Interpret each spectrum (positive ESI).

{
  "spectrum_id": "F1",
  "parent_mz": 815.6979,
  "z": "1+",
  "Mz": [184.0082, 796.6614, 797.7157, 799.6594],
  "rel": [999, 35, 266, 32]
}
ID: Tentative composition C47H96N2O6P+. A better scan would help confirm this. Retention 24.4 min.

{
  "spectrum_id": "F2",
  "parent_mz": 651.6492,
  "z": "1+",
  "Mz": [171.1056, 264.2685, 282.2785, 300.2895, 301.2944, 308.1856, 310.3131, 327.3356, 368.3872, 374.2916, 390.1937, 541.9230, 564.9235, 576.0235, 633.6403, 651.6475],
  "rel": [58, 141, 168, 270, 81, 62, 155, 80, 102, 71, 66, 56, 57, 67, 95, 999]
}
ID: Likely inorganic or metal-containing ion. A better scan would help confirm this. Estimated probability 0.78. Retention 23.7 min.

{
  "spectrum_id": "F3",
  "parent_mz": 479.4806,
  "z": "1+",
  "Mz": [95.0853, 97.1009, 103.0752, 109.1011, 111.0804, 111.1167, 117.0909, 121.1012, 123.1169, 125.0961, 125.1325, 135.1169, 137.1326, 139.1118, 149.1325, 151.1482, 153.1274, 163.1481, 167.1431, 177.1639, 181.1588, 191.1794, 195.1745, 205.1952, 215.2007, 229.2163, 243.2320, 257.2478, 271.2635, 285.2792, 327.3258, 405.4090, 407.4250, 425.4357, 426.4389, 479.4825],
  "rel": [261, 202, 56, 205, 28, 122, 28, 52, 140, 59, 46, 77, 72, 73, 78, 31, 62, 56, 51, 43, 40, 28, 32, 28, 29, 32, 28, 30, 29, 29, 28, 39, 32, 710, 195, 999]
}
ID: Tentative composition C32H63O2+. Estimated probability 0.58. Retention 24.0 min.

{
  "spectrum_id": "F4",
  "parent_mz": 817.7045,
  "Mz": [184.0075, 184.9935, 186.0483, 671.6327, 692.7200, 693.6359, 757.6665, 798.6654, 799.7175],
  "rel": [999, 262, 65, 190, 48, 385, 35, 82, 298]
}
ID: Tentative composition C47H96N2O6P+. The selected precursor is its M+2 isotope peak. Retention 23.9 min.

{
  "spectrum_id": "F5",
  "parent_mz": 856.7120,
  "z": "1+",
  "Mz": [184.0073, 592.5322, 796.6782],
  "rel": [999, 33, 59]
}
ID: Tentative composition C50H99NO7P+. A better scan would help confirm this. Estimated probability 0.77. Retention 24.5 min.

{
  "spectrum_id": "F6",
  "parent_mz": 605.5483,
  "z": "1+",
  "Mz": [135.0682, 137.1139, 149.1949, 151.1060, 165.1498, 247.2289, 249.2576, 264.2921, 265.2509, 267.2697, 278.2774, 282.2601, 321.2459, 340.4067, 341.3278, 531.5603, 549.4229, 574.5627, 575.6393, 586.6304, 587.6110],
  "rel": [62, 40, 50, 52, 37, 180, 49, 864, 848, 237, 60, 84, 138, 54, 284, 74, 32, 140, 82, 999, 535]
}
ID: Tentative composition C39H73O4+. A better scan would help confirm this. Retention 24.1 min.

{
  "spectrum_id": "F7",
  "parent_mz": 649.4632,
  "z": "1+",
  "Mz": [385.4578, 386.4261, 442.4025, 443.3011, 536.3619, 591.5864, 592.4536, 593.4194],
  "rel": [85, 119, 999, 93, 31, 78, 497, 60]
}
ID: Composition C42H64O3P+; not identified further. The selected precursor is its M+2 isotope peak. Retention 24.5 min.

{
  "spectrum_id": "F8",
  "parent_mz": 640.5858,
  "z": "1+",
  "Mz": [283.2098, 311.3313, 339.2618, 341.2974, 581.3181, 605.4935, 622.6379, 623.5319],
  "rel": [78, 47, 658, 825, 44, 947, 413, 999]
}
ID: Composition C39H78NO5+; not identified further. Much of the strong signal is not assigned to this ion. Retention 24.1 min.

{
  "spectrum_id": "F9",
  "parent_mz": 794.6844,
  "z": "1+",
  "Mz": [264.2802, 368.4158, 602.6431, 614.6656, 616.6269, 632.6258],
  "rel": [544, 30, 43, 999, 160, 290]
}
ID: Composition C48H92NO7+; not identified further. A better scan would help confirm this. Retention 24.3 min.

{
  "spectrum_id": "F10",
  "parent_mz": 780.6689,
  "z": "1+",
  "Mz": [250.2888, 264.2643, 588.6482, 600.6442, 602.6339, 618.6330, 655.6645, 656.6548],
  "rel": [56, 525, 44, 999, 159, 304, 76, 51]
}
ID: Likely the lipid HexCer 41:1;O2 (C47H91NO8, [M+H-H2O]+). Estimated probability 0.85. Retention 23.9 min.

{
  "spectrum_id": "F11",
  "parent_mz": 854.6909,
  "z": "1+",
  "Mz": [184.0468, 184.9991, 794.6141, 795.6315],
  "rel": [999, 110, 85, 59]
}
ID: Tentative composition C50H95NO7P+. The selected precursor is its M+2 isotope peak. Retention 23.8 min.

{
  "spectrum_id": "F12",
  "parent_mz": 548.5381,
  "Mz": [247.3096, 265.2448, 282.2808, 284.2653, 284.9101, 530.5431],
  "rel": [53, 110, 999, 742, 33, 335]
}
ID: Composition C36H70NO2+; not identified further. A better scan would help confirm this. Much of the strong signal is not assigned to this ion. Retention 24.6 min.

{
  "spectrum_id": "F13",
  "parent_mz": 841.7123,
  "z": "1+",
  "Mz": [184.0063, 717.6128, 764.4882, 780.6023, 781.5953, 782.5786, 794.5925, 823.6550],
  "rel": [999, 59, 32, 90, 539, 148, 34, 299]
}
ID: Likely the lipid SM 44:2;O2 (C49H97N2O6P, [M+H]+). A better scan would help confirm this. Estimated probability 0.75. Retention 24.2 min.

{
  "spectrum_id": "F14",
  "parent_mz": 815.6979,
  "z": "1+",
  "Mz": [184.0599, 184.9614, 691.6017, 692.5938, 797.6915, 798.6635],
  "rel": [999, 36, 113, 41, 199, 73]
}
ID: Losses from the precursor: H2O to 797.6915. Tentative composition C47H96N2O6P+. Retention 23.8 min.

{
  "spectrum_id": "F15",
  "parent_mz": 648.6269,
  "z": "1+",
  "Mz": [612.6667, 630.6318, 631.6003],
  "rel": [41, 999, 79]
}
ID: Tentative composition C42H82NO3+. Much of the strong signal is not assigned to this ion. Retention 24.3 min.

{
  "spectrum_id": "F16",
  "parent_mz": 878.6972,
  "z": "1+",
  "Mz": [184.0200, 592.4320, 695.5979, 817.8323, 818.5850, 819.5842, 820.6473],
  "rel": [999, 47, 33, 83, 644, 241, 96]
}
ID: Tentative composition C52H97NO7P+. Much of the strong signal is not assigned to this ion. Retention 23.9 min.

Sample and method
Organism: Homo sapiens
Preparation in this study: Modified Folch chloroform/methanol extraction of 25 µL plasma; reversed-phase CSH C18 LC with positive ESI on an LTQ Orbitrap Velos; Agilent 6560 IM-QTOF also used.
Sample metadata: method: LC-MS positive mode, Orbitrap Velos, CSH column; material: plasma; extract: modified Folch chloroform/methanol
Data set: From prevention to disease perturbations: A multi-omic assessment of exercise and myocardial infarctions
